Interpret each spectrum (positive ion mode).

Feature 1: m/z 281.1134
72.0811 2362 "C4H10N+"; 84.0810 2695 "C5H10N+"; 86.0966 3918 "C5H12N+";
88.0395 2756 "C3H6NO2+"; 118.0324 1094; 120.0812 10000 "C8H10N+";
121.0846 1364; 128.1075 1798 "C7H14NO+"; 129.1028 1705 "C6H13N2O+";
136.0763 1208 "C8H10NO+"; 164.0935 7090; 165.0969 1702;
166.0503 2310 "C8H8NO3+"; 166.0866 6704 "C9H12NO2+"; 175.0871 1769 "C10H11N2O+";
200.0715 2097 "C12H10NO2+"; 235.1081 1716 "C12H15N2O3+"; 246.0763 1080 "C13H12NO4+"
Interpretation: Likely Asp-Phe, NC(CC(=O)O)C(=O)NC(Cc1ccccc1)C(=O)O or a close isomer (C13H16N2O5, [M+H]+). Class: Carboxylic acids and derivatives. (p = 0.75). RT 1.1 min.
Possible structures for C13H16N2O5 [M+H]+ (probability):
Asp-Phe, NC(CC(=O)O)C(=O)NC(Cc1ccccc1)C(=O)O (75%)
other (25%)

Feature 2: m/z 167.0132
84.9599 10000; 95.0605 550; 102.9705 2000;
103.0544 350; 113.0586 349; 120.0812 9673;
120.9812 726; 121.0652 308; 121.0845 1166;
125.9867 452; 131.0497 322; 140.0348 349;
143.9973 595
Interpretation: Reads as calcium adduct ion (CaC5H7N2O2+). (p = 0.86). RT 1.2 min.

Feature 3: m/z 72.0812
55.0548 9707 "C4H7+"; 56.0500 393 "C3H6N+"; 56.0581 412;
57.0578 2534; 72.0811 10000 "precursor"
Interpretation: Tentative composition C4H10N+. (p = 0.87). RT 1.2 min.

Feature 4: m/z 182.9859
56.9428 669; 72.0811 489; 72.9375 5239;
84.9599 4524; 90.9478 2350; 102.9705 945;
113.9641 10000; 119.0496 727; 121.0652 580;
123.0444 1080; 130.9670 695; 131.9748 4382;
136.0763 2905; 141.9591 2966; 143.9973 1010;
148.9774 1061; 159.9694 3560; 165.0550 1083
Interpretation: Likely inorganic or metal-containing ion. (p = 0.80). RT 1.2 min.

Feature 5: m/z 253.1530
60.0449 881 "C2H6NO+"; 67.0546 753 "C5H7+"; 70.0655 825 "C4H8N+";
72.0811 1520 "C4H10N+"; 84.0810 2278 "C5H10N+"; 86.0966 1230 "C5H12N+";
103.0393 2131 "C4H7O3+"; 113.0601 1201 "C6H9O2+"; 120.0812 2081 "C8H10N+";
129.1027 1266 "C6H13N2O+"; 130.0869 768 "C6H12NO2+"; 136.0763 714 "C8H10NO+";
140.0688 1173 "C5H11NNaO2+"; 154.0842 1548 "C6H13NNaO2+"; 166.0867 1361 "C9H12NO2+";
187.0972 1218; 219.1232 648; 253.1528 10000 "precursor"
Interpretation: C11H22N2NaO3+; most likely C11H22N2O3 as [M+Na]+. No structure assigned. Class: Carboxylic acids and derivatives. A better scan would help confirm this. (p = 0.90). RT 1.2 min.

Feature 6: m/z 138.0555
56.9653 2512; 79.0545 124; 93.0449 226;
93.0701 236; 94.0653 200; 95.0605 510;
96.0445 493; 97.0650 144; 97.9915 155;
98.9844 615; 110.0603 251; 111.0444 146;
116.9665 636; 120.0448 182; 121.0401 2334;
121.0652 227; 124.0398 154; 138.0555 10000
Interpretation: Ion formula C7H8NO2+; adduct and structure open. RT 1.2 min.

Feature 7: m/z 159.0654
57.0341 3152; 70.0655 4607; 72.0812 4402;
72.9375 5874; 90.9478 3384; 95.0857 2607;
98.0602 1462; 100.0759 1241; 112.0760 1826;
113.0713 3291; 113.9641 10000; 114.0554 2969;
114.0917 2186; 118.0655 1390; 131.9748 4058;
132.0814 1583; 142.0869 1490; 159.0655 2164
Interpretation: By mass alone: 114.0554 C5H8NO2+, 113.0713 C5H9N2O+, 57.0341 C3H5O+. No confident formula. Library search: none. RT 1.2 min.

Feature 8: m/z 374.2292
72.0811 384; 86.0966 10000 "C5H12N+"; 87.0999 625;
148.0609 641 "C5H10NO4+"; 199.1813 4033 "C11H23N2O+"; 200.1848 526;
227.1756 1313 "C12H23N2O2+"; 261.1447 623 "C11H21N2O5+"
Interpretation: Tentatively Ile-Ile-Glu, CCC(C)C(N)C(=O)NC(C(=O)NC(CCC(=O)O)C(=O)O)C(C)CC or a related isomer (C17H31N3O6, [M+H]+). (p = 0.51). RT 1.2 min.
Possible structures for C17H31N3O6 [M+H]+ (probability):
Ile-Ile-Glu, CCC(C)C(N)C(=O)NC(C(=O)NC(CCC(=O)O)C(=O)O)C(C)CC (17%)
Leu-Leu-Glu, CC(C)CC(N)C(=O)NC(CC(C)C)C(=O)NC(CCC(=O)O)C(=O)O (10%)
Ile-Leu-Glu, CCC(C)C(N)C(=O)NC(CC(C)C)C(=O)NC(CCC(=O)O)C(=O)O (7%)
Leu-Ile-Glu, CCC(C)C(NC(=O)C(N)CC(C)C)C(=O)NC(CCC(=O)O)C(=O)O (5%)
other (61%)

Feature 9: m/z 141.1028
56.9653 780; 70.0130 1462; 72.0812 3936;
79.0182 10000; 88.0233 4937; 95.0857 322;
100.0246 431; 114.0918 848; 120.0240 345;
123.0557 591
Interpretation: C7H13N2O+; most likely C7H12N2O as [M+H]+. No structure assigned. Much of the strong signal is not assigned to this ion. RT 1.3 min.

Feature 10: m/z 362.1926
72.0811 724 "C4H10N+"; 74.0604 3511 "C3H8NO+"; 84.0446 1643 "C4H6NO+";
86.0966 3076 "C5H12N+"; 101.0712 1552 "C4H9N2O+"; 102.0552 1523 "C4H8NO2+";
132.1025 1646 "C6H14NO2+"; 140.0712 4331 "C7H10NO2+"; 159.0767 734 "C6H11N2O3+";
168.0659 2588 "C8H10NO3+"; 185.0928 2076 "C8H13N2O3+"; 197.1293 983 "C10H17N2O2+";
203.1035 10000 "C8H15N2O4+"; 204.1069 869; 217.1373 1141;
231.0979 7271 "C9H15N2O5+"; 232.1014 840; 243.1343 1521 "C11H19N2O4+"
Interpretation: Tentatively Thr-Glu-Ile, CCC(C)C(NC(=O)C(CCC(=O)O)NC(=O)C(N)C(C)O)C(=O)O or a related isomer (C15H27N3O7, [M+H]+). Class: Polypeptides. (p = 0.51). RT 1.3 min.
Possible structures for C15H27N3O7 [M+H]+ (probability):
Thr-Glu-Leu, CC(C)CC(NC(=O)C(CCC(=O)O)NC(=O)C(N)C(C)O)C(=O)O (25%)
Thr-Glu-Ile, CCC(C)C(NC(=O)C(CCC(=O)O)NC(=O)C(N)C(C)O)C(=O)O (9%)
other (66%)

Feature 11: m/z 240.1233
55.0548 1105 "C4H7+"; 69.0703 402 "C5H9+"; 70.0655 1114 "C4H8N+";
72.0811 1639 "C4H10N+"; 83.0494 551 "C5H7O+"; 84.0810 835 "C5H10N+";
86.0966 2502 "C5H12N+"; 101.0600 1681 "C5H9O2+"; 108.0447 809 "C6H6NO+";
110.0716 1057; 120.0812 557 "C8H10N+"; 126.0555 959 "C6H8NO2+";
129.1027 442; 136.0764 442 "C8H10NO+"; 140.0712 4929 "C7H10NO2+";
141.0745 391; 156.0770 1278; 240.1234 10000 "precursor"
Interpretation: C12H18NO4+; most likely C12H17NO4 as [M+H]+. No structure assigned. (p = 0.81). RT 1.3 min.

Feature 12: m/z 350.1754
70.0655 1772 "C4H8N+"; 72.0811 8462 "C4H10N+"; 74.0604 2202 "C3H8NO+";
84.0810 1727 "C5H10N+"; 86.0966 4141 "C5H12N+"; 120.0812 10000 "C8H10N+";
128.1075 2448 "C7H14NO+"; 136.0763 3445 "C8H10NO+"; 141.0665 1627 "C6H9N2O2+";
150.0587 2876 "C5H12NO2S+"; 169.0611 1597 "C7H9N2O3+"; 173.1290 4775 "C8H17N2O2+";
186.0880 2117 "C7H12N3O3+"; 201.1242 3530 "C9H17N2O3+"; 217.0974 1177 "C12H13N2O2+";
235.1082 2051 "C12H15N2O3+"; 251.1063 2491 "C9H19N2O4S+"; 263.1029 1512
Interpretation: Tentatively Val-Thr-Met, CSCCC(NC(=O)C(NC(=O)C(N)C(C)C)C(C)O)C(=O)O or a related isomer (C14H27N3O5S, [M+H]+). (p = 0.52). RT 1.3 min.
Possible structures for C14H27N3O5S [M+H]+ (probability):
Val-Thr-Met, CSCCC(NC(=O)C(NC(=O)C(N)C(C)C)C(C)O)C(=O)O (39%)
other (61%)

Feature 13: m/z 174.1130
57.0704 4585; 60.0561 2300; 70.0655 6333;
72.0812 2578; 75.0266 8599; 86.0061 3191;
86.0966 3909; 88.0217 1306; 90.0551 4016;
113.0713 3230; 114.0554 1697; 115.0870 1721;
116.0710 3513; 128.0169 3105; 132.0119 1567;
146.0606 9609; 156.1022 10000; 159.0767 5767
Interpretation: C8H16NO3+; most likely C8H15NO3 as [M+H]+. No structure assigned. RT 1.3 min.

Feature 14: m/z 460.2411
70.0655 790 "C4H8N+"; 72.0811 4033 "C4H10N+"; 84.0446 743 "C4H6NO+";
84.0810 784 "C5H10N+"; 86.0966 10000 "C5H12N+"; 101.0712 725 "C4H9N2O+";
102.0552 773 "C4H8NO2+"; 116.0710 1109 "C5H10NO2+"; 129.1027 1503 "C6H13N2O+";
147.1133 1079 "C6H15N2O2+"; 173.1290 2444 "C8H17N2O2+"; 197.1293 869 "C10H17N2O2+";
199.1814 1183 "C11H23N2O+"; 201.0879 744 "C8H13N2O4+"; 201.1243 1649 "C9H17N2O3+";
229.1550 806 "C11H21N2O3+"; 235.0928 753 "C8H15N2O6+"; 243.1343 782 "C11H19N2O4+"
Interpretation: C19H34N5O8+; most likely C19H33N5O8 as [M+H]+. No structure assigned. (p = 0.84). RT 1.3 min.

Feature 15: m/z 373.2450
70.0655 495 "C4H8N+"; 72.0811 715 "C4H10N+"; 84.0446 451 "C4H6NO+";
84.0810 320; 86.0966 10000 "C5H12N+"; 87.0999 375;
101.0712 351; 130.0504 2042 "C5H8NO3+"; 147.0769 3608 "C5H11N2O3+";
148.0609 422 "C5H10NO4+"; 185.1655 327; 199.1813 3589 "C11H23N2O+";
200.1848 302; 227.1757 1188 "C12H23N2O2+"; 260.1608 370;
261.1448 346
Interpretation: Tentatively Ile-Ile-Gln, CCC(C)C(N)C(=O)NC(C(=O)NC(CCC(N)=O)C(=O)O)C(C)CC or a related isomer (C17H32N4O5, [M+H]+). Class: Polypeptides. (p = 0.52). RT 1.3 min.
Possible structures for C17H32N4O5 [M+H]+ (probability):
Ile-Ile-Gln, CCC(C)C(N)C(=O)NC(C(=O)NC(CCC(N)=O)C(=O)O)C(C)CC (12%)
Ile-Leu-Gln, CCC(C)C(N)C(=O)NC(CC(C)C)C(=O)NC(CCC(N)=O)C(=O)O (4%)
Leu-Leu-Gln, CC(C)CC(N)C(=O)NC(CC(C)C)C(=O)NC(CCC(N)=O)C(=O)O (3%)
other (81%)

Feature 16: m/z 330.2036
70.0655 4885 "C4H8N+"; 72.0812 2856 "C4H10N+"; 74.0604 1165 "C3H8NO+";
84.0446 773 "C4H6NO+"; 84.0810 2150 "C5H10N+"; 86.0967 10000 "C5H12N+";
101.0712 1000 "C4H9N2O+"; 102.0552 780 "C4H8NO2+"; 116.0710 5161 "C5H10NO2+";
129.1028 1289 "C6H13N2O+"; 130.0868 688 "C6H12NO2+"; 171.1132 805 "C8H15N2O2+";
173.0926 1033 "C7H13N2O3+"; 187.1448 5244 "C9H19N2O2+"; 199.1814 1588 "C11H23N2O+";
201.0879 688 "C8H13N2O4+"; 215.1394 1143 "C10H19N2O3+"; 229.1551 1808 "C11H21N2O3+"
Interpretation: C15H28N3O5+; most likely C15H27N3O5 as [M+H]+. No structure assigned. Class: Carboxylic acids and derivatives. (p = 0.96). RT 1.4 min.
Possible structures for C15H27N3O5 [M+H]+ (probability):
Thr-Ile-Pro, CCC(C)C(NC(=O)C(N)C(C)O)C(=O)N1CCCC1C(=O)O (18%)
Thr-Pro-Ile, CCC(C)C(NC(=O)C1CCCN1C(=O)C(N)C(C)O)C(=O)O (4%)
other (78%)

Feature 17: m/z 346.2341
70.0655 1296 "C4H8N+"; 72.0811 3079 "C4H10N+"; 86.0966 10000 "C5H12N+";
87.0999 594; 102.0552 436 "C4H8NO2+"; 169.1339 614 "C9H17N2O+";
183.1135 402 "C9H15N2O2+"; 197.1294 351; 199.1814 3923 "C11H23N2O+";
200.1848 512; 201.1242 1087 "C9H17N2O3+"; 227.1757 1091 "C12H23N2O2+";
229.1186 1310 "C10H17N2O4+"; 304.1296 478
Interpretation: Tentatively Leu-Leu-Thr, CC(C)CC(N)C(=O)NC(CC(C)C)C(=O)NC(C(=O)O)C(C)O or a related isomer (C16H31N3O5, [M+H]+). Class: Polypeptides. (p = 0.50). RT 1.4 min.

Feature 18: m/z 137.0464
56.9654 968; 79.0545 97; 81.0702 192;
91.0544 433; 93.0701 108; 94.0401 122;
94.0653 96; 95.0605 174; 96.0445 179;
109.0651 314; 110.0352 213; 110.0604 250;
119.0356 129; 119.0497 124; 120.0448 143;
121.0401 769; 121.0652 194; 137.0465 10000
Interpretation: Tentative composition C5H5N4O+. RT 1.4 min.

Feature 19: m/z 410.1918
70.0655 717 "C4H8N+"; 72.0812 10000 "C4H10N+"; 84.0446 709 "C4H6NO+";
84.0810 703 "C5H10N+"; 86.0966 1100 "C5H12N+"; 102.0552 2023 "C4H8NO2+";
120.0813 704 "C8H10N+"; 129.1028 493 "C6H13N2O+"; 136.0764 1964 "C8H10NO+";
143.1185 599 "C7H15N2O+"; 165.0551 856 "C9H9O3+"; 182.0819 1804 "C9H12NO3+";
183.1135 583 "C9H15N2O2+"; 201.1243 5625 "C9H17N2O3+"; 202.1278 608;
229.1187 3333 "C10H17N2O4+"; 247.1081 786 "C13H15N2O3+"; 293.1136 1153 "C14H17N2O5+"
Interpretation: Tentatively Glu-Val-Tyr, CC(C)C(NC(=O)C(N)CCC(=O)O)C(=O)NC(Cc1ccc(O)cc1)C(=O)O or a related isomer (C19H27N3O7, [M+H]+). (p = 0.52). RT 1.5 min.
Possible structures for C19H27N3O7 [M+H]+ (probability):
Val-Glu-Tyr, CC(C)C(N)C(=O)NC(CCC(=O)O)C(=O)NC(Cc1ccc(O)cc1)C(=O)O (15%)
Glu-Val-Tyr, CC(C)C(NC(=O)C(N)CCC(=O)O)C(=O)NC(Cc1ccc(O)cc1)C(=O)O (9%)
other (76%)

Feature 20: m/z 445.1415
70.0655 3127 "C4H8N+"; 72.0811 5195 "C4H10N+"; 84.0446 994 "C4H6NO+";
84.0810 1545 "C5H10N+"; 86.0966 9609 "C5H12N+"; 101.0712 1837 "C4H9N2O+";
129.1027 1475 "C6H13N2O+"; 130.0868 1208 "C6H12NO2+"; 142.0867 1174 "C7H12NO2+";
147.1133 1086 "C6H15N2O2+"; 173.0926 1416 "C7H13N2O3+"; 173.1291 1200 "C8H17N2O2+";
184.0975 1155 "C9H14NO3+"; 186.1243 1011; 228.1346 1010;
261.1271 2421; 347.1641 10000 "C15H27N2O5S+"; 348.1674 1990
Interpretation: C15H30N2O9PS+; most likely C15H29N2O9PS as [M+H]+. No structure assigned. (p = 0.71). RT 1.5 min.

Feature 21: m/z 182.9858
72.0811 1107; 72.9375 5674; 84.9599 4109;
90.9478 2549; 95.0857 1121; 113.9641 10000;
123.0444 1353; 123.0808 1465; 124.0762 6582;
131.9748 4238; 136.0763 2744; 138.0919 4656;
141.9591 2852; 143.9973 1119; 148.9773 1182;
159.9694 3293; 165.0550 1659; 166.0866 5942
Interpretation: Likely inorganic or metal-containing ion. (p = 0.80). RT 1.5 min.

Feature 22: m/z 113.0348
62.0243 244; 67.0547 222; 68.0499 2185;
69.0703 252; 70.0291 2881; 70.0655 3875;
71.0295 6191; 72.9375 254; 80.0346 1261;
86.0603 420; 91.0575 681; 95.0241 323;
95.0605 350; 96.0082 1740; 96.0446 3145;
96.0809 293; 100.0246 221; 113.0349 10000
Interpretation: Ion formula C4H5N2O2+; adduct and structure open. Much of the strong signal is not assigned to this ion. RT 1.5 min.

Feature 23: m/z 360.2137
72.0811 568 "C4H10N+"; 86.0966 10000 "C5H12N+"; 87.0999 580;
118.0866 351; 199.1813 3567 "C11H23N2O+"; 200.1848 471;
227.1757 1244 "C12H23N2O2+"; 247.1292 595 "C10H19N2O5+"
Interpretation: C16H30N3O6+; most likely C16H29N3O6 as [M+H]+. No structure assigned. (p = 0.98). RT 1.6 min.
Possible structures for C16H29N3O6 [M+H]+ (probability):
Ile-Ile-Asp, CCC(C)C(N)C(=O)NC(C(=O)NC(CC(=O)O)C(=O)O)C(C)CC (11%)
Ile-Leu-Asp, CCC(C)C(N)C(=O)NC(CC(C)C)C(=O)NC(CC(=O)O)C(=O)O (9%)
Leu-Ile-Asp, CCC(C)C(NC(=O)C(N)CC(C)C)C(=O)NC(CC(=O)O)C(=O)O (8%)
Leu-Leu-Asp, CC(C)CC(N)C(=O)NC(CC(C)C)C(=O)NC(CC(=O)O)C(=O)O (6%)
other (66%)

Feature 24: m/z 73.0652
53.0028 1247; 55.0184 334; 55.0548 10000 "C4H7+";
56.0501 4806; 56.0582 626; 57.0341 2197 "C3H5O+";
57.0579 2723; 57.0704 375; 73.0652 7663 "precursor"
Interpretation: Ion formula C4H9O+; adduct and structure open. Class: Organooxygen compounds. Possibly formed in the source. (p = 0.99). RT 1.6 min.

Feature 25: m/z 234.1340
72.0447 585 "C3H6NO+"; 85.0650 450 "C5H9O+"; 87.0442 347;
88.0395 750 "C3H6NO2+"; 103.0756 423 "C5H11O2+"; 104.0708 10000 "C4H10NO2+";
105.0742 435; 116.0346 324; 124.0762 512 "C7H10NO+";
130.0504 576 "C5H8NO3+"; 184.0975 731 "C9H14NO3+"; 198.1133 376;
202.1082 931 "C9H16NO4+"; 216.1234 1109 "C10H18NO4+"; 234.1339 1166 "precursor"
Interpretation: [M+H]+ of C10H19NO5; best candidate, uncertain: Methyl pantothenate, COC(=O)CCNC(=O)C(O)C(C)(C)CO. Class: Carboxylic acids and derivatives. (p = 0.65). RT 1.6 min.
Possible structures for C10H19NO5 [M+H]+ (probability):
Methyl pantothenate, COC(=O)CCNC(=O)C(O)C(C)(C)CO (65%)
other (35%)

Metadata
Organism or sample type: Mus musculus
Instrument: Q-Exactive
Material: feces
Genotype: Apoe knockout
Title: ApoEKO IHC mousegut
